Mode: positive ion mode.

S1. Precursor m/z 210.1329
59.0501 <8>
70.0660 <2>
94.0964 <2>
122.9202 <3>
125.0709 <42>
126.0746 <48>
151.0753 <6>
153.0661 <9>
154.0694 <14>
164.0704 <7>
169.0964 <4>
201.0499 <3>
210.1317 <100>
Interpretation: The ion is C11H17N2O2+. What was isolated is the M+1 isotope of that ion. Estimated probability 0.95. Retention 13.0 min.

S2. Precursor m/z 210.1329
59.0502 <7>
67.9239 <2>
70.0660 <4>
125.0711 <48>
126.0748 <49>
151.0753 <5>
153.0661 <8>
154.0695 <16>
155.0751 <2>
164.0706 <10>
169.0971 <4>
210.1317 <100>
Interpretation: The ion is C11H17N2O2+. What was isolated is the M+1 isotope of that ion. Estimated probability 0.93. Retention 13.0 min.

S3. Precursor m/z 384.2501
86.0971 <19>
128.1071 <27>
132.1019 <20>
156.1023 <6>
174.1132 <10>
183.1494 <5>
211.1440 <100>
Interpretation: Tentative formulas, best first: C19H34N3O5+ (76% of fragment height). If right, neutral C19H33N3O5, [M+H]+. If C19H34N3O5+: fragments: 211.1440 C11H19N2O2+, 183.1494 C10H19N2O+, 174.1132 C8H16NO3+, 156.1023 C8H14NO2+, 132.1019 C6H14NO2+, 128.1071 C7H14NO+, 86.0971 C5H12N+. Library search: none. Retention 13.0 min.

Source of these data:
Organism or sample type: Streptomyces coelicolor
MS platform: Diones UltiMate 3000
Preparation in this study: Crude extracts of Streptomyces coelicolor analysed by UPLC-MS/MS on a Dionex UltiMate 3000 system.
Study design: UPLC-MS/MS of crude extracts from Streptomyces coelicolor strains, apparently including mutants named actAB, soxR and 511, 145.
Data set: Streptomyces data August 2019
